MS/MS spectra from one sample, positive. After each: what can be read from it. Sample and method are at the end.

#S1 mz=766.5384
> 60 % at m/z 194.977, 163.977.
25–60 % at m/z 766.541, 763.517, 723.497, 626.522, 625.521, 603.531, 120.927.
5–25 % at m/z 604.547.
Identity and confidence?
C41H78NNaO8P+; most likely C41H78NO8P as [M+Na]+. No structure assigned. Retention time: 6.6 min.

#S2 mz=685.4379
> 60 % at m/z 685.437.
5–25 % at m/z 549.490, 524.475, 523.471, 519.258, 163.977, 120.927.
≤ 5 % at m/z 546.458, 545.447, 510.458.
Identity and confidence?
Ion formula C42H63NaO4P+; adduct and structure open. Another ion of the same compound would help confirm this. Retention time: 6.7 min.

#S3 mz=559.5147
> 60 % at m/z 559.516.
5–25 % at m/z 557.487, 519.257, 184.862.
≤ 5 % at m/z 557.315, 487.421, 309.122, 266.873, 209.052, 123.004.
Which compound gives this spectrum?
Reads as inorganic or metal-containing ion. This scan alone may not settle the call. Retention time: 7.6 min.

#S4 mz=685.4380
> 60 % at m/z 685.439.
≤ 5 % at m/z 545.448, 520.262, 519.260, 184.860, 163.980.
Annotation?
Tentative composition C42H63NaO4P+. Another ion of the same compound would help confirm this. Retention time: 7.3 min.
Peaks:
  519.260: C30H41NaO4P+
  685.439: precursor

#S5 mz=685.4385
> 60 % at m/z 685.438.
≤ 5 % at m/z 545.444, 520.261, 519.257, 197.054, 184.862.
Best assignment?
Tentative composition C42H63NaO4P+. Another ion of the same compound would help confirm this. Retention time: 7.3 min.

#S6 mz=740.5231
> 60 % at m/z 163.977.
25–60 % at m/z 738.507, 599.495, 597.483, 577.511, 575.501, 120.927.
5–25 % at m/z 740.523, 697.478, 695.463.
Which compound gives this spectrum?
A weak lead: PE 34:1, C39H76NO8P, [M+Na]+. Retention time: 7.1 min.
Peaks:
  695.463: C37H69NaO8P+
  697.478: C37H71NaO8P+
  740.523: precursor

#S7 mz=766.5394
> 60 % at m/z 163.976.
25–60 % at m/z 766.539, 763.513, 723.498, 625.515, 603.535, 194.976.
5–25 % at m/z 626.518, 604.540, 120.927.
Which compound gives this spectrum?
C41H78NNaO8P+; most likely C41H78NO8P as [M+Na]+. No structure assigned. Retention time: 6.5 min.

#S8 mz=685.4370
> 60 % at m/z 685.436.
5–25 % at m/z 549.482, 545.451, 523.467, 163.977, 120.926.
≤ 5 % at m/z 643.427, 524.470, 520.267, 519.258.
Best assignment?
Tentative composition C42H63NaO4P+. Another ion of the same compound would help confirm this. Retention time: 6.8 min.

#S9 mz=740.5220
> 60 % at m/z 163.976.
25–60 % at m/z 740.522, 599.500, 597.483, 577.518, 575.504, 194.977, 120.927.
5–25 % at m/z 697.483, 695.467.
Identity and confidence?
Tentative composition C39H76NNaO8P+. Class: Glycerophospholipids. Retention time: 7.0 min.
Peaks:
  599.500: C37H68NaO4+
  695.467: C37H69NaO8P+
  697.483: C37H71NaO8P+
  740.522: precursor

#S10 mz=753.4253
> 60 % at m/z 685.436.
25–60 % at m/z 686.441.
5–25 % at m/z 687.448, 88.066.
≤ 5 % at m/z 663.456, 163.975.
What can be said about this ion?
Unassigned. Retention time: 8.5 min.

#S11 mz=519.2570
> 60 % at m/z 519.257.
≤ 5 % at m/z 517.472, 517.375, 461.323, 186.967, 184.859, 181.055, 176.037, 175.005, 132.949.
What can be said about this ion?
Ion formula C27H34F3N4O3+; adduct and structure open. This scan alone may not settle the call. Retention time: 7.5 min.

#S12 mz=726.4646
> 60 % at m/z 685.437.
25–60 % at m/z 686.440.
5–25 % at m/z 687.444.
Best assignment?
Formula candidates: C35H68NO14+, score 0.09. Retention time: 8.5 min.

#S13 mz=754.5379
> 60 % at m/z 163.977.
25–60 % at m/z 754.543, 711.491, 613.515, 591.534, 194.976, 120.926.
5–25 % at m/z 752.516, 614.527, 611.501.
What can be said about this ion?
Mass differences fit C2H8NO4P to 613.515. Retention time: 7.0 min.

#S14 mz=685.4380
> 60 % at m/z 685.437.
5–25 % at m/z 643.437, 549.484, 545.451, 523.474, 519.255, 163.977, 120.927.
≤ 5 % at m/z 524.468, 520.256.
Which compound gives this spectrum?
Ion formula C42H63NaO4P+; adduct and structure open. Another ion of the same compound would help confirm this. Retention time: 6.7 min.

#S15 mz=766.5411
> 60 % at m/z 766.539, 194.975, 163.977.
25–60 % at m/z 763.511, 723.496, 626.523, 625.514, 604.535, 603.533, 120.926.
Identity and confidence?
C41H78NNaO8P+; most likely C41H78NO8P as [M+Na]+. No structure assigned. Retention time: 6.5 min.
Peaks:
  625.514: C39H70NaO4+
  723.496: C39H73NaO8P+
  766.539: precursor

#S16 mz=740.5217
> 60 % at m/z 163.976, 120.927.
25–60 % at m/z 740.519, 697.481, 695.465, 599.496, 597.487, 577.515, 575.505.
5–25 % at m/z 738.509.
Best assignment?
Tentative composition C39H76NNaO8P+. Class: Glycerophospholipids. Retention time: 7.1 min.
Peaks:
  695.465: C37H69NaO8P+
  697.481: C37H71NaO8P+
  740.519: precursor

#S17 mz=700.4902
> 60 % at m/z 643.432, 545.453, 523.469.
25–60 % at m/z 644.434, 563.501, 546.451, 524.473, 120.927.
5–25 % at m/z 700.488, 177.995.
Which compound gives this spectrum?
C36H72NNaO8P+; most likely C36H72NO8P as [M+Na]+. No structure assigned. Class: Glycerophospholipids. Retention time: 6.7 min.
Possible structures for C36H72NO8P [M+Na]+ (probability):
  CCCCCCCCCCCCCCC(=O)OCC(COP(=O)(O)OCCNC)OC(=O)CCCCCCCCCCCCCC: 0.30
  CCCCCCCCCCCCCCCC(=O)OC(COC(=O)CCCCCCCCCCCCC)COP(=O)(O)OCCNC: 0.06
  CCCCCCCCCCCCCCCC(=O)OCC(COP(=O)(O)OCCNC)OC(=O)CCCCCCCCCCCCC: 0.06
  CCCCCCCCCCCCCCC(=O)OCC(COP(=O)(O)OCCCN)OC(=O)CCCCCCCCCCCCCC: 0.03
  other: 0.55
Peaks:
  563.501: C34H68NaO4+
  643.432: C33H65NaO8P+
  700.488: precursor

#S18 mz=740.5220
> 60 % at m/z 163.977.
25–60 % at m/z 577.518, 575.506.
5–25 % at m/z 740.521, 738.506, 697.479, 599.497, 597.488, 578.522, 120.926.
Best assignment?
Tentative composition C39H76NNaO8P+. Class: Glycerophospholipids. Retention time: 7.0 min.
Peaks:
  599.497: C37H68NaO4+
  697.479: C37H71NaO8P+
  740.521: precursor

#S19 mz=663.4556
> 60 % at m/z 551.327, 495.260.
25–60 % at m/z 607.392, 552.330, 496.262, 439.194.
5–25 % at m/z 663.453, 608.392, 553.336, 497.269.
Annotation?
Tentative composition C42H64O4P+. Another ion of the same compound would help confirm this. Much of the strong signal is not assigned to this ion. Retention time: 8.3 min.

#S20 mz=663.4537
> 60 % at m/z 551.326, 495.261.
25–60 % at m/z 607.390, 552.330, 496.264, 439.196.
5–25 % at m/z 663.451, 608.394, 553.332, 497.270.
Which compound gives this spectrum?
Tentative composition C42H64O4P+. Another ion of the same compound would help confirm this. Much of the strong signal is not assigned to this ion. Retention time: 8.4 min.

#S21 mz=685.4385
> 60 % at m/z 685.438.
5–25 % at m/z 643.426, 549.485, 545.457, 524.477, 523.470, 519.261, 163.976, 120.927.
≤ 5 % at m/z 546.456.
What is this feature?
Ion formula C42H63NaO4P+; adduct and structure open. Another ion of the same compound would help confirm this. Retention time: 6.6 min.

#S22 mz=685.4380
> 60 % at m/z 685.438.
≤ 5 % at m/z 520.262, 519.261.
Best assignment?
C42H63NaO4P+; most likely C42H63O4P as [M+Na]+. No structure assigned. Another ion of the same compound would help confirm this. Retention time: 7.3 min.
Peaks:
  519.261: C30H41NaO4P+
  685.438: precursor

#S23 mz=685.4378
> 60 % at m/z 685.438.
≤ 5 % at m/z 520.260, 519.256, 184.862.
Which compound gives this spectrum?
Ion formula C42H63NaO4P+; adduct and structure open. Another ion of the same compound would help confirm this. Retention time: 7.4 min.

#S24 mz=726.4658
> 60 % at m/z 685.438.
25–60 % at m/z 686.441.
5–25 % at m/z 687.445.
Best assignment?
Formula candidates: C35H68NO14+, score 0.09. Retention time: 8.4 min.

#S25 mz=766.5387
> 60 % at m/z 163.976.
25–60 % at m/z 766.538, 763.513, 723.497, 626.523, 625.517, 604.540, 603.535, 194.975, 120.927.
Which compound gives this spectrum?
C41H78NNaO8P+; most likely C41H78NO8P as [M+Na]+. No structure assigned. Retention time: 6.6 min.

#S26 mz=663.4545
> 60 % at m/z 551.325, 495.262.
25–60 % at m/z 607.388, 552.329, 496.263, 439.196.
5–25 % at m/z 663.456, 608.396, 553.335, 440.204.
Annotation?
[M+H]+ of C42H63O4P, probably Tris(2,4-di-tert-butylphenyl)phosphate, CC(C)(C)c1ccc(OP(=O)(Oc2ccc(C(C)(C)C)cc2C(C)(C)C)Oc2ccc(C(C)(C)C)cc2C(C)(C)C)c(C(C)(C)C)c1. Class: Organic phosphoric acids and derivatives. Retention time: 8.4 min.
Possible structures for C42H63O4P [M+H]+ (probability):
  Tris(2,4-di-tert-butylphenyl)phosphate, CC(C)(C)c1ccc(OP(=O)(Oc2ccc(C(C)(C)C)cc2C(C)(C)C)Oc2ccc(C(C)(C)C)cc2C(C)(C)C)c(C(C)(C)C)c1: 0.84
  other: 0.16
Peaks:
  495.262: C30H40O4P+
  551.325: C34H48O4P+
  607.388: C38H56O4P+
  663.456: precursor

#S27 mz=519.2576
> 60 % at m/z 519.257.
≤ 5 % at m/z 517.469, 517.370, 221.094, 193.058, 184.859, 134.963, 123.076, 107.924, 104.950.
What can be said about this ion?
Tentative composition C27H34F3N4O3+. This scan alone may not settle the call. Retention time: 7.4 min.

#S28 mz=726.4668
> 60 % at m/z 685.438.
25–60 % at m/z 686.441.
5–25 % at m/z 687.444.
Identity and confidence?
Formula candidates: C35H68NO14+, score 0.09. Retention time: 8.5 min.

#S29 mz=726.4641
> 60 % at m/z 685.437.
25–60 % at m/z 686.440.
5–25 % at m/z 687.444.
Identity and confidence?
Formula candidates: C35H68NO14+, score 0.08. Retention time: 8.5 min.

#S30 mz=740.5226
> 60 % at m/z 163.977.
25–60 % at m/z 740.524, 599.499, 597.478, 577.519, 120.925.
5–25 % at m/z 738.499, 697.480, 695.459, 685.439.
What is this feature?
Tentative composition C39H76NNaO8P+. Class: Glycerophospholipids. Retention time: 7.8 min.
Peaks:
  599.499: C37H68NaO4+
  695.459: C37H69NaO8P+
  697.480: C37H71NaO8P+
  740.524: precursor

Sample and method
MS platform: impact HD
Sample: run type: blank
Dataset: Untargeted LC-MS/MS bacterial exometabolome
Keywords: Natural products
